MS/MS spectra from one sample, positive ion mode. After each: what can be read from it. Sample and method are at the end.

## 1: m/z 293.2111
293.2111=1000 C18H29O3+ precursor
81.0705=395 C6H9+
275.2002=372 C18H27O2+ (loss of H2O)
81.0343=361 C5H5O+
69.0707=292 C5H9+
67.0550=235 C5H7+
91.0546=228 C7H7+
105.0704=225 C8H9+ (loss of C10H20O3)
79.0551=204 C6H7+
93.0707=201 C7H9+
95.0861=199 C7H11+ (loss of C11H18O3)
95.0498=171 C6H7O+ (loss of C12H22O2)
107.0859=142 C8H11+ (loss of C10H18O3)
179.1435=126 C12H19O+ (loss of C6H10O2)
238.8885=125
55.0551=124 C4H7+
53.0395=109 C4H5+
133.1017=106 C10H13+ (loss of C8H16O3)
107.0496=105 C7H7O+ (loss of C11H22O2)
119.0860=105 C9H11+ (loss of C9H18O3)
121.1017=105 C9H13+ (loss of C9H16O3)
145.1015=99 C11H13+ (loss of C7H16O3)
135.1170=94 C10H15+ (loss of C8H14O3)
163.1120=94 C11H15O+ (loss of C7H14O2)
149.0961=86 C10H13O+ (loss of C8H16O2)
159.1169=82 C12H15+ (loss of C6H14O3)
97.0657=80 C6H9O+ (loss of C12H20O2)
123.0806=77 C8H11O+ (loss of C10H18O2)
Likely formula C18H28O3 ([M+H]+, ion C18H29O3+). Class: Fatty Acyls. Confidence 0.79. Collision energy 27.5.

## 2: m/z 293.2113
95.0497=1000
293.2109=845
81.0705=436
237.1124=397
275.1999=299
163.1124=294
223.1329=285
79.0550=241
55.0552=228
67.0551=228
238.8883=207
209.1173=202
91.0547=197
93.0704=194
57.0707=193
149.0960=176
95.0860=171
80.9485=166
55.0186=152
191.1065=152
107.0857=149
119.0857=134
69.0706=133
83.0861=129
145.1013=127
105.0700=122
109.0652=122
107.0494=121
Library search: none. Formula: undetermined. Losses from the precursor: H2O to 275.1999. By mass alone: 163.1124 C11H15O+, 149.0960 C10H13O+, 145.1013 C11H13+, 119.0857 C9H11+, 109.0652 C7H9O+, 107.0857 C8H11+, 107.0494 C7H7O+, 105.0700 C8H9+, 95.0860 C7H11+, 95.0497 C6H7O+, 93.0704 C7H9+, 91.0547 C7H7+, 83.0861 C6H11+, 81.0705 C6H9+. Often a marker: 91.0547 (benzyl or tropylium); isomers are possible. Collision energy 27.5.

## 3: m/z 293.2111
105.0703=1000 C8H9+ (loss of C10H20O3)
81.0706=992 C6H9+
275.2009=813 C18H27O2+ (loss of H2O)
133.1013=665 C10H13+ (loss of C8H16O3)
91.0549=638 C7H7+
67.0551=568 C5H7+
81.0342=556 C5H5O+
93.0705=519 C7H9+
69.0707=518 C5H9+
95.0862=484 C7H11+ (loss of C11H18O3)
79.0550=451 C6H7+
119.0858=440 C9H11+ (loss of C9H18O3)
55.0551=375 C4H7+
237.1121=344
145.1012=334 C11H13+ (loss of C7H16O3)
107.0496=328 C7H7O+ (loss of C11H22O2)
97.0654=324 C6H9O+ (loss of C12H20O2)
55.0187=323 C3H3O+
95.0497=319 C6H7O+ (loss of C12H22O2)
131.0858=272 C10H11+ (loss of C8H18O3)
125.0962=267 C8H13O+ (loss of C10H16O2)
107.0861=261 C8H11+ (loss of C10H18O3)
293.2112=252 C18H29O3+ precursor
147.1170=244 C11H15+ (loss of C7H14O3)
53.0396=238 C4H5+
209.1166=185 C12H17O3+ (loss of C6H12)
179.1430=184 C12H19O+ (loss of C6H10O2)
159.1171=183 C12H15+ (loss of C6H14O3)
Likely formula C18H28O3 ([M+H]+, ion C18H29O3+). Confidence 0.79. Collision energy 27.5.

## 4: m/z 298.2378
298.2376=1000 C17H32NO3+ precursor
280.2270=247 C17H30NO2+ (loss of H2O)
84.0814=80 C5H10N+
81.0706=43 C6H9+
67.0551=31 C5H7+
93.0704=29 C7H9+
58.0660=28 C3H8N+
98.9757=26
95.0861=25 C7H11+
274.9755=24
79.0550=21 C6H7+
107.0858=18 C8H11+ (loss of C9H21NO3)
70.0659=16 C4H8N+
72.0815=15 C4H10N+
292.9861=15
56.0504=13 C3H6N+
110.0965=13 C7H12N+ (loss of C10H20O3)
57.0342=10 C3H5O+
98.0968=10 C6H12N+
112.1128=10 C7H14N+ (loss of C10H18O3)
116.9863=10
281.2307=10
91.0547=9
109.1015=9
262.2172=9
55.0551=7
105.0705=7
121.1015=7
Likely formula C17H31NO3 ([M+H]+, ion C17H32NO3+). Confidence 0.74. Collision energy 27.5.

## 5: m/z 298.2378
298.2376=1000 C17H32NO3+ precursor
280.2272=207 C17H30NO2+ (loss of H2O)
84.0814=84 C5H10N+
98.9758=79
236.2374=56 C16H30N+ (loss of CH2O3)
274.9753=54
81.0706=46 C6H9+
58.0660=37 C3H8N+
116.9862=37
95.0860=34 C7H11+
67.0551=29 C5H7+
292.9856=29
254.2484=26 C16H32NO+ (loss of CO2)
70.0659=23 C4H8N+
57.0344=19 C3H5O+
79.0549=19 C6H7+
93.0706=18 C7H9+
107.0860=18 C8H11+ (loss of C9H21NO3)
72.0816=14 C4H10N+
112.1126=14 C7H14N+ (loss of C10H18O3)
56.0502=12 C3H6N+
262.2169=12 C17H28NO+ (loss of 2 H2O)
55.0551=11 C4H7+
109.1014=10 C8H13+ (loss of C9H19NO3)
69.0707=9 C5H9+
256.9650=8
149.1326=7
71.0498=6
Likely formula C17H31NO3 ([M+H]+, ion C17H32NO3+). Confidence 0.74. Collision energy 27.5.

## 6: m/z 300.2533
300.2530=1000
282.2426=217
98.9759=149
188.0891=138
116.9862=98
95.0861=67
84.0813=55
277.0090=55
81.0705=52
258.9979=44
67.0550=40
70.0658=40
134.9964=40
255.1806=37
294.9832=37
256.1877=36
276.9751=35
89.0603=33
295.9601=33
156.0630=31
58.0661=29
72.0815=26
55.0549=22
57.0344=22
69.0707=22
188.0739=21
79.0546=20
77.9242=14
Likely formula C17H33NO3 ([M+H]+, ion C17H34NO3+). Collision energy 27.5.

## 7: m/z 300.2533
300.2531=1000 C17H34NO3+ precursor
282.2428=242 C17H32NO2+ (loss of H2O)
84.0814=83 C5H10N+
95.0860=40 C7H11+
58.0660=38 C3H8N+
81.0706=35 C6H9+
264.2321=26 C17H30NO+ (loss of 2 H2O)
228.1443=24
55.0550=23 C4H7+
67.0550=21 C5H7+
69.0706=20 C5H9+
109.1015=20 C8H13+ (loss of C9H21NO3)
70.0659=19 C4H8N+
57.0344=18 C3H5O+
72.0815=16 C4H10N+
98.9759=16
56.0504=15 C3H6N+
258.1922=15
83.0861=13 C6H11+
283.2465=13
112.1124=11 C7H14N+ (loss of C10H20O3)
116.9864=11
85.0651=10 C5H9O+
88.0762=9
98.0969=9
93.0703=8
276.9752=8
79.0547=5
Likely formula C17H33NO3 ([M+H]+, ion C17H34NO3+). Confidence 0.86. Collision energy 27.5.

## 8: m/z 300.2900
300.2899=1000 C18H38NO2+ precursor
264.2686=379 C18H34N+ (loss of 2 H2O)
95.0861=227 C7H11+
81.0705=211 C6H9+
282.2789=210 C18H36NO+ (loss of H2O)
67.0551=180 C5H7+
69.0707=149 C5H9+
55.0551=136 C4H7+
58.0660=130 C3H8N+
282.2218=122
70.0659=108 C4H8N+
83.0862=103 C6H11+
109.1017=93 C8H13+ (loss of C10H25NO2)
128.0624=56
91.0550=48 C7H7+
74.0607=47 C3H8NO+
97.1016=46 C7H13+
79.0550=44 C6H7+
57.0344=40 C3H5O+
129.0702=27
56.0503=24 C3H6N+
57.0708=24 C4H9+
93.0705=24 C7H9+
141.0701=21
69.9875=20
84.0815=20 C5H10N+
123.1171=20 C9H15+ (loss of C9H23NO2)
105.0703=19 C8H9+ (loss of C10H29NO2)
Likely formula C18H37NO2 ([M+H]+, ion C18H38NO2+). Confidence 0.89. Collision energy 27.5.

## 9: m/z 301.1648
111.0444=1000 C6H7O2+ (loss of C9H18O4)
227.1278=974 C12H19O4+ (loss of C3H6O2)
301.1648=794 C15H25O6+ precursor
181.1224=709 C11H17O2+ (loss of C4H8O4)
191.1067=697 C12H15O2+ (loss of C3H10O4)
83.0498=537 C5H7O+
163.1119=536 C11H15O+ (loss of C4H10O5)
153.1274=409 C10H17O+ (loss of C5H8O5)
67.0551=361 C5H7+
93.0704=338 C7H9+
135.1169=287 C10H15+ (loss of C5H10O6)
111.0808=277 C7H11O+ (loss of C8H14O5)
81.0706=251 C6H9+
79.0549=236 C6H7+
121.1015=233 C9H13+ (loss of C6H12O6)
145.1013=233 C11H13+ (loss of C4H12O6)
55.0187=213 C3H3O+
283.1540=213 C15H23O5+ (loss of H2O)
107.0860=196 C8H11+ (loss of C7H14O6)
109.1016=186 C8H13+ (loss of C7H12O6)
209.1173=186 C12H17O3+ (loss of C3H8O3)
57.0344=182 C3H5O+
55.0551=133 C4H7+
119.0859=132 C9H11+ (loss of C6H14O6)
97.0652=130 C6H9O+
173.0960=127 C12H13O+ (loss of C3H12O5)
95.0861=125 C7H11+
91.0548=109 C7H7+
Tentative composition C15H25O6+. Confidence 0.88. Collision energy 27.5.

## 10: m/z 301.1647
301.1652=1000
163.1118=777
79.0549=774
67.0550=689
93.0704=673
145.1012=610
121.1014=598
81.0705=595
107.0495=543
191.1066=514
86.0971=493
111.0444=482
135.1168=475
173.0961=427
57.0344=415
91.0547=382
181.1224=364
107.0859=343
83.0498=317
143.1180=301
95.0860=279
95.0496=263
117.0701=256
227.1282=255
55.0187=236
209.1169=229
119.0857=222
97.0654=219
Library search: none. Formula: undetermined. Losses from the precursor: C6H12O6 to 121.1014. By mass alone: 163.1118 C11H15O+, 143.1180 C7H15N2O+, 135.1168 C10H15+, 121.1014 C9H13+, 119.0857 C9H11+, 111.0444 C6H7O2+, 107.0859 C8H11+, 107.0495 C7H7O+, 97.0654 C6H9O+, 95.0860 C7H11+, 95.0496 C6H7O+, 93.0704 C7H9+, 91.0547 C7H7+, 86.0971 C5H12N+, 83.0498 C5H7O+, 81.0705 C6H9+. Often a marker: 91.0547 (benzyl or tropylium), 86.0971 (leucine or isoleucine immonium); isomers are possible. Collision energy 27.5.

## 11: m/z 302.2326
302.2324=1000 C16H32NO4+ precursor
81.0705=130 C6H9+
98.0969=123 C6H12N+
57.0344=75 C3H5O+
284.2220=73 C16H30NO3+ (loss of H2O)
142.1225=48 C8H16NO+ (loss of C8H16O3)
72.0815=39 C4H10N+
79.0549=38 C6H7+
95.0860=38 C7H11+
69.0707=35 C5H9+
67.0551=29 C5H7+
97.0654=28 C6H9O+
99.0808=27 C6H11O+
93.0704=26 C7H9+
107.0859=24 C8H11+ (loss of C8H21NO4)
113.0967=22 C7H13O+ (loss of C9H19NO3)
121.1015=21 C9H13+ (loss of C7H19NO4)
105.0701=18 C8H9+ (loss of C8H23NO4)
127.0754=18 C7H11O2+ (loss of C9H21NO2)
91.0546=16 C7H7+
86.0969=14 C5H12N+
119.0862=14 C9H11+ (loss of C7H21NO4)
55.0551=13 C4H7+
123.0806=12 C8H11O+ (loss of C8H21NO3)
149.0963=12 C10H13O+ (loss of C6H19NO3)
109.0650=11 C7H9O+ (loss of C9H23NO3)
131.0858=11 C10H11+ (loss of C6H21NO4)
147.1171=10 C11H15+ (loss of C5H17NO4)
Likely formula C16H31NO4 ([M+H]+, ion C16H32NO4+). Confidence 0.87. Collision energy 27.5.

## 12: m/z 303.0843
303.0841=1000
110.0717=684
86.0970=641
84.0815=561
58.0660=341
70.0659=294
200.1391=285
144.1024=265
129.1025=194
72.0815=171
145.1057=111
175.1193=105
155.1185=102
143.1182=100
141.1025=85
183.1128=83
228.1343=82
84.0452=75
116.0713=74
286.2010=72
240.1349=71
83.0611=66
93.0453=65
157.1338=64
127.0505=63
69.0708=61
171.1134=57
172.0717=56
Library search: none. Formula: undetermined. By mass alone: 172.0717 C6H10N3O3+, 171.1134 C8H15N2O2+, 155.1185 C8H15N2O+, 144.1024 C7H14NO2+, 143.1182 C7H15N2O+, 141.1025 C7H13N2O+, 129.1025 C6H13N2O+, 127.0505 C5H7N2O2+, 110.0717 C5H8N3+, 93.0453 C5H5N2+, 86.0970 C5H12N+. Often a marker: 110.0717 (histidine immonium), 86.0970 (leucine or isoleucine immonium); isomers are possible. Collision energy 27.5.

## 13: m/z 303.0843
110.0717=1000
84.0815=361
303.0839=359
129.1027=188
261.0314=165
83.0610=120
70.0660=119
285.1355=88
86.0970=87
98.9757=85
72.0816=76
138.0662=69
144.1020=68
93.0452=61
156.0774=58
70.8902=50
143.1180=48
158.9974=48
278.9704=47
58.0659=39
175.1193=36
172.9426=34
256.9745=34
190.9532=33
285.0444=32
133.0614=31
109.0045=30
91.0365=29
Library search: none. Formula: undetermined. By mass alone: 156.0774 C6H10N3O2+, 144.1020 C7H14NO2+, 138.0662 C6H8N3O+, 129.1027 C6H13N2O+, 110.0717 C5H8N3+, 93.0452 C5H5N2+, 86.0970 C5H12N+. Often a marker: 110.0717 (histidine immonium); isomers are possible. Collision energy 27.5.

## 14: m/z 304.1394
142.0864=1000 C7H12NO2+ (loss of C6H10O5)
184.0970=694 C9H14NO3+ (loss of C4H8O4)
85.0291=595 C4H5O2+
97.0290=379 C5H5O2+
69.0707=376 C5H9+
71.0863=215 C5H11+
114.0917=188 C6H12NO+ (loss of C7H10O6)
69.0343=162 C4H5O+
208.0970=144 C11H14NO3+ (loss of C2H8O4)
127.0392=132 C6H7O3+ (loss of C7H15NO4)
286.2013=108
109.0288=94 C6H5O2+ (loss of C7H17NO5)
250.1074=87 C13H16NO4+ (loss of 3 H2O)
145.0496=76 C6H9O4+ (loss of C7H13NO3)
81.0342=74 C5H5O+
58.0661=72 C3H8N+
96.0814=68 C6H10N+
60.0453=67 C2H6NO+
70.0660=63 C4H8N+
86.0970=63 C5H12N+
97.0654=62 C6H9O+
268.1906=61
72.0816=56 C4H10N+
107.0496=55 C7H7O+ (loss of C6H15NO6)
86.0244=54 C3H4NO2+
84.0815=52 C5H10N+
57.0344=50 C3H5O+
103.0393=50 C4H7O3+
Likely formula C13H21NO7 ([M+H]+, ion C13H22NO7+). Confidence 0.80. Collision energy 27.5.

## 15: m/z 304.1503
185.0921=1000 C8H13N2O3+ (loss of C4H9NO3)
286.1397=609 C12H20N3O5+ (loss of H2O)
114.0553=537 C5H8NO2+ (piece *CN1CCC1C(=O)O)
70.0659=188 C4H8N+
86.0607=144 C4H8NO+
58.0660=132 C3H8N+
141.1024=115 C7H13N2O+ (loss of C5H9NO5)
56.0504=107 C3H6N+
102.0554=80 C4H8NO2+
142.0866=64 C7H12NO2+ (loss of C5H10N2O4)
124.0760=62 C7H10NO+ (loss of C5H12N2O5)
85.0768=51 C4H9N2+
157.0975=50 C7H13N2O2+ (loss of C5H9NO4)
107.0494=49 C7H7O+ (loss of C5H15N3O5)
186.0761=48 C8H12NO4+ (piece *C(CCN1CCC1C(=O)O)C(=O)O)
129.0658=46 C5H9N2O2+ (loss of C7H13NO4)
240.1343=46 C11H18N3O3+ (loss of CH2O2 + H2O)
286.2019=43
84.0451=42 C4H6NO+
84.0814=42 C5H10N+
100.0398=41 C4H6NO2+
196.1077=41 C9H14N3O2+ (loss of C3H8O4)
144.1015=35
72.0816=34
287.1421=33
203.1025=32
175.1193=30
68.0504=29
Likely Nicotianamine, NC(CCNC(CCN1CCC1C(=O)O)C(=O)O)C(=O)O (C12H21N3O6, [M+H]+). Class: Carboxylic acids and derivatives. Confidence 0.74. Collision energy 27.5.
Structure candidates for C12H21N3O6 [M+H]+, most likely first: Nicotianamine, NC(CCNC(CCN1CCC1C(=O)O)C(=O)O)C(=O)O, p=0.74; other, p=0.26

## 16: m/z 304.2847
304.2845=1000 C17H38NO3+ precursor
88.0763=407 C4H10NO+
256.2635=353 C16H34NO+ (loss of CH4O2)
56.0504=123 C3H6N+
74.0608=104 C3H8NO+
57.0708=83 C4H9+
122.0814=73 C4H12NO3+ (loss of C13H26)
58.0660=72 C3H8N+
118.0865=62 C5H12NO2+ (loss of C12H26O)
71.0863=46 C5H11+
60.0453=33 C2H6NO+
104.9925=28
286.2744=22 C17H36NO2+ (loss of H2O)
257.2668=21
85.1019=17 C6H13+
86.0606=17 C4H8NO+
113.0602=10
Tentatively N,N-bis(2-hydroxyethyl)tridecan-1-amine oxide, CCCCCCCCCCCCC[N+]([O-])(CCO)CCO or a related isomer (C17H37NO3, [M+H]+). Class: Organonitrogen compounds. Confidence 0.56. Collision energy 27.5.
Structure candidates for C17H37NO3 [M+H]+, most likely first: N,N-bis(2-hydroxyethyl)tridecan-1-amine oxide, CCCCCCCCCCCCC[N+]([O-])(CCO)CCO, p=0.56; other, p=0.44

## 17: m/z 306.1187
70.0659=1000 C4H8N+
288.1077=503 C12H18NO7+ (loss of H2O)
112.0761=342 C6H10NO+ (loss of C6H10O7)
246.0972=286 C10H16NO6+ (loss of C2H4O2)
210.0762=265 C10H12NO4+ (loss of C2H8O4)
186.0762=175 C8H12NO4+ (loss of C4H8O4)
306.1153=165 C12H20NO8+ precursor
67.0551=118 C5H7+
232.0968=112
140.0706=87 C7H10NO2+ (loss of C5H10O6)
228.0867=79 C10H14NO5+ (loss of C2H6O3)
113.0601=76 C6H9O2+ (loss of C6H11NO6)
95.0498=70 C6H7O+
177.0548=61 C10H9O3+ (loss of C2H11NO5)
134.0448=60 C4H8NO4+ (loss of C8H12O4)
110.0605=57 C6H8NO+ (loss of C6H12O7)
182.0816=47 C9H12NO3+ (loss of C3H8O5)
200.0920=42 C9H14NO4+ (loss of C3H6O4)
145.0284=40 C9H5O2+ (loss of C3H15NO6)
123.0681=39
188.1071=39
84.0815=38
154.0862=36
172.0974=30
98.0605=29
168.0650=29
72.0815=28
130.0863=28
Likely formula C12H19NO8 ([M+H]+, ion C12H20NO8+). Confidence 0.83. Collision energy 27.5.

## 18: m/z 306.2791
306.2790=1000 C20H36NO+ precursor
98.0605=146 C5H8NO+
67.0551=98 C5H7+
69.0707=81 C5H9+
55.0551=74 C4H7+
81.0706=72 C6H9+
95.0861=47 C7H11+
83.0862=25 C6H11+
85.0528=24
79.0549=22 C6H7+
112.0758=18 C6H10NO+ (loss of C14H26)
93.0705=15 C7H9+
109.1017=15 C8H13+ (loss of C12H23NO)
91.0548=12 C7H7+
137.0599=12
86.0608=10 C4H8NO+
55.0187=9 C3H3O+
57.0708=9 C4H9+
208.1703=9 C13H22NO+ (loss of C7H14)
97.1016=8 C7H13+
107.0859=8 C8H11+ (loss of C12H25NO)
72.0450=7 C3H6NO+
140.1069=7 C8H14NO+ (loss of C12H22)
154.1224=7 C9H16NO+ (loss of C11H20)
222.1855=7 C14H24NO+ (loss of C6H12)
105.0702=6 C8H9+
119.0856=6 C9H11+ (loss of C11H25NO)
126.0913=6 C7H12NO+ (loss of C13H24)
Likely formula C20H35NO ([M+H]+, ion C20H36NO+). Confidence 0.73. Collision energy 27.5.
Structure candidates for C20H35NO [M+H]+, most likely first: 2-[(8Z,11Z)-heptadeca-8,11-dienyl]-4,5-dihydro-1,3-oxazole, CCCCCC=CCC=CCCCCCCCC1=NCCO1, p=0.49; other, p=0.51

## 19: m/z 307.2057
307.2064=1000 C22H27O+ precursor
133.1013=859 C10H13+ (loss of C12H14O)
105.0703=762 C8H9+
143.0857=593 C11H11+ (loss of C11H16O)
119.0858=575 C9H11+ (loss of C13H16O)
169.1012=543 C13H13+ (loss of C9H14O)
95.0497=473 C6H7O+
197.1325=447 C15H17+ (loss of C7H10O)
81.0706=398 C6H9+
91.0547=373 C7H7+
131.0856=351 C10H11+ (loss of C12H16O)
157.1015=341 C12H13+ (loss of C10H14O)
145.1014=309 C11H13+ (loss of C11H14O)
67.0551=296 C5H7+
79.0549=291 C6H7+
167.0854=289 C13H11+ (loss of C9H16O)
221.1329=288 C17H17+ (loss of C5H10O)
181.1012=286 C14H13+ (loss of C8H14O)
207.1167=284 C16H15+ (loss of C6H12O)
93.0705=275 C7H9+
159.1170=274 C12H15+ (loss of C10H12O)
129.0702=272 C10H9+ (loss of C12H18O)
142.0777=254 C11H10+•
171.1168=253 C13H15+ (loss of C9H12O)
209.1321=250 C16H17+ (loss of C6H10O)
182.1090=240 C14H14+•
173.1327=233 C13H17+ (loss of C9H10O)
193.1012=232 C15H13+ (loss of C7H14O)
Tentative composition C22H27O+. Confidence 0.81. Collision energy 27.5.

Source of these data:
Species named by the depositors: Pinellia ternata
Mass spectrometer: Q Exactive
Project: Reference metabolome of Pinellia ternata, several tissues, redundant spectra removed
